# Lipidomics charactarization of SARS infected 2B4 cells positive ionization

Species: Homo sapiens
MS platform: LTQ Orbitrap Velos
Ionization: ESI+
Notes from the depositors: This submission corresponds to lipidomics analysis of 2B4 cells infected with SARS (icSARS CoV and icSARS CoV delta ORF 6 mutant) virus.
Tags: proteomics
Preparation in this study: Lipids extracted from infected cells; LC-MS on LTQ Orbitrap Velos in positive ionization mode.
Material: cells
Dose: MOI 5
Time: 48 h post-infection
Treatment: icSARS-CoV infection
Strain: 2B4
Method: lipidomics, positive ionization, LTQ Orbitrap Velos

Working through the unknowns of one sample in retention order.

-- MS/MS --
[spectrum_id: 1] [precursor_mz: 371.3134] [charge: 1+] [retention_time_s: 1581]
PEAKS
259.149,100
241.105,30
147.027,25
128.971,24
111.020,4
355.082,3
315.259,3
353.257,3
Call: Composition C22H43O4+; not identified further. This scan alone may not settle the call. Much of the strong signal is not assigned to this ion.

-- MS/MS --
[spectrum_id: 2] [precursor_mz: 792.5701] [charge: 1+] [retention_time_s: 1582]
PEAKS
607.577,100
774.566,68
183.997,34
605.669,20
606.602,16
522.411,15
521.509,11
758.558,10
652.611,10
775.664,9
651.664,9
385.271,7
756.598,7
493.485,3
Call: Tentative composition C42H83NO10P+.

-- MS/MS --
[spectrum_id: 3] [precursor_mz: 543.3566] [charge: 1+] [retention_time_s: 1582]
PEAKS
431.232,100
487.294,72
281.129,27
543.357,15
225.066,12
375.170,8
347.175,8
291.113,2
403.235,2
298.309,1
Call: Ion C33H52O4P+, likely [M+H]+ of C33H51O4P; structure open.
Fragment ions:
  225.066: C11H14O3P+
  281.129: C15H22O3P+
  347.175: C20H28O3P+ (C13H24O lost)
  375.170: C21H28O4P+ (C12H24 lost)
  431.232: C25H36O4P+ (C8H16 lost)
  487.294: C29H44O4P+ (C4H8 lost)
  543.357: C33H52O4P+ (precursor)

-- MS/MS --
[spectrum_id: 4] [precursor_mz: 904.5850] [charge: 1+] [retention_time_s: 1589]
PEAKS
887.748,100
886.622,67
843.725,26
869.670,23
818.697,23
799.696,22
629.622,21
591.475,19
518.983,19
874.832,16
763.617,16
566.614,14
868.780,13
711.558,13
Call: Tentative composition C47H87NO13P+. Much of the strong signal is not assigned to this ion.

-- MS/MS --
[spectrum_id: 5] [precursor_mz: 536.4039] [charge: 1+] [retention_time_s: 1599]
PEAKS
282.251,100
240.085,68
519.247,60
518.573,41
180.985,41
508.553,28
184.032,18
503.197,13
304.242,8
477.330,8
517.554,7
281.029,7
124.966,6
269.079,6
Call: Composition C28H59NO6P+; not identified further. This scan alone may not settle the call.

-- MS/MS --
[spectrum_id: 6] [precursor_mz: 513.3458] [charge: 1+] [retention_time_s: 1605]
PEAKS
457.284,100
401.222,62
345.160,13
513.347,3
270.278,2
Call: Tentative composition C32H50O3P+.
Fragment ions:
  345.160: C20H26O3P+ (C12H24 lost)
  401.222: C24H34O3P+ (C8H16 lost)
  457.284: C28H42O3P+ (C4H8 lost)
  513.347: C32H50O3P+ (precursor)
Candidates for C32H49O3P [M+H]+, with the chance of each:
  CC(C)COp1oc2c(C(C)(C)C)cc(C(C)(C)C)cc2c2cc(C(C)(C)C)cc(C(C)(C)C)c2o1 0.12
  CCCCOp1oc2c(C(C)(C)C)cc(C(C)(C)C)cc2c2cc(C(C)(C)C)cc(C(C)(C)C)c2o1 (in silico) 0.08
  CC(C)COp1oc2c(CC(C)C)cc(CC(C)C)cc2c2cc(CC(C)C)cc(CC(C)C)c2o1 0.04
  something else 0.76

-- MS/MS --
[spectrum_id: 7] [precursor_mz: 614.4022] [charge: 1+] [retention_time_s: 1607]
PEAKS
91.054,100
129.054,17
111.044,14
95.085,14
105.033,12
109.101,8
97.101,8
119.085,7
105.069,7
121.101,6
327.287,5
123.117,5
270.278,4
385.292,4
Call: Ion C36H56NO7+, likely [M+NH4]+ of C36H52O7; structure open.
Fragment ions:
  91.054: C7H7+
  95.085: C7H11+
  97.101: C7H13+
  105.033: C7H5O+
  105.069: C8H9+
  109.101: C8H13+
  111.044: C6H7O2+
  119.085: C9H11+
  121.101: C9H13+
  123.117: C9H15+
  129.054: C6H9O3+
  270.278: C17H36NO+
  327.287: C20H39O3+

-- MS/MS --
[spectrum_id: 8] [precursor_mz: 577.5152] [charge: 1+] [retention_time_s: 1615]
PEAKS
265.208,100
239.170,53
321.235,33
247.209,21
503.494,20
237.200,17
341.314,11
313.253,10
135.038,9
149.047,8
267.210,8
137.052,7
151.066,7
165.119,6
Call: Tentative composition C37H69O4+. This scan alone may not settle the call.

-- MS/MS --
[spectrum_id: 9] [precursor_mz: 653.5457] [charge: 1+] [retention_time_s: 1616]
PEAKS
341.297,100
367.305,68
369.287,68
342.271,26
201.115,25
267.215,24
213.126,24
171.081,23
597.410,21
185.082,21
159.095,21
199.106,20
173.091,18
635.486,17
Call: Composition C43H73O4+; not identified further. This scan alone may not settle the call. Much of the strong signal is not assigned to this ion.

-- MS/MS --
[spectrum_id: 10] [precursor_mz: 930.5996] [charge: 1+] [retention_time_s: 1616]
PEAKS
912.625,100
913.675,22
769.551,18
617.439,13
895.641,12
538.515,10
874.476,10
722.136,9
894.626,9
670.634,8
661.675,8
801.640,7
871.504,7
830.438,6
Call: Tentative composition C49H89NO13P+. This scan alone may not settle the call. Much of the strong signal is not assigned to this ion.

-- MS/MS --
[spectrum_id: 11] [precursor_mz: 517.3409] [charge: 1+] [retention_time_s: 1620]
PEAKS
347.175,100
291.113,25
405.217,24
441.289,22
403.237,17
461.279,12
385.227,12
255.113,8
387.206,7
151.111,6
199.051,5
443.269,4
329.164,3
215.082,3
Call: Tentative composition C31H50O4P+.
Fragment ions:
  151.111: C10H15O+
  199.051: C9H12O3P+
  255.113: C13H20O3P+
  291.113: C16H20O3P+
  347.175: C20H28O3P+ (C11H22O lost)
  387.206: C23H32O3P+ (C8H18O lost)
  403.237: C24H36O3P+ (C7H14O lost)
  405.217: C23H34O4P+ (C8H16 lost)
  461.279: C27H42O4P+ (C4H8 lost)

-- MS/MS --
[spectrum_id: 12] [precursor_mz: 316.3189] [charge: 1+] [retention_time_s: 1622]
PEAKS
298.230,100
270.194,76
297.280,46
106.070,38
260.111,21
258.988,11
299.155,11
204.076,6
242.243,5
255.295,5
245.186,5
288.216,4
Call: Tentative composition C19H42NO2+. This scan alone may not settle the call.

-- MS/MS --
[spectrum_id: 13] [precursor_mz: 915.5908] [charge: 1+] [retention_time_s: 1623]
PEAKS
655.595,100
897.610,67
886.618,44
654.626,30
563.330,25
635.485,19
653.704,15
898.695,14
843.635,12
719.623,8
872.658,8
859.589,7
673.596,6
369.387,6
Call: Tentative composition C49H88O13P+. This scan alone may not settle the call.

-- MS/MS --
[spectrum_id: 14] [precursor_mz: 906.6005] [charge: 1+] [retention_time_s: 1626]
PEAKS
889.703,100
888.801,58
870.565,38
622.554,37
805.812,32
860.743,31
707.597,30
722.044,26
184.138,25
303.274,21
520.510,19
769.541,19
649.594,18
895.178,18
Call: Tentative composition C47H89NO13P+. Another ion of the same compound would help confirm this.

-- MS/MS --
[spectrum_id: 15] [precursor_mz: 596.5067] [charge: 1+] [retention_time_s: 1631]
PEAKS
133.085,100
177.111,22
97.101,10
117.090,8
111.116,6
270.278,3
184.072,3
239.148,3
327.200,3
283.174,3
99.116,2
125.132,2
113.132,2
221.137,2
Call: [M+NH4]+ of C32H66O8; a weak lead is CCCCCCCCCCCCCCCCCCOCCOCCOCCOCCOCCOCCOCCO or something close to it.
Fragment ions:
  97.101: C7H13+
  111.116: C8H15+
  117.090: C6H13O2+
Candidates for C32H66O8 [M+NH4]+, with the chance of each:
  CCCCCCCCCCCCCCCCCCOCCOCCOCCOCCOCCOCCOCCO 0.68
  something else 0.32
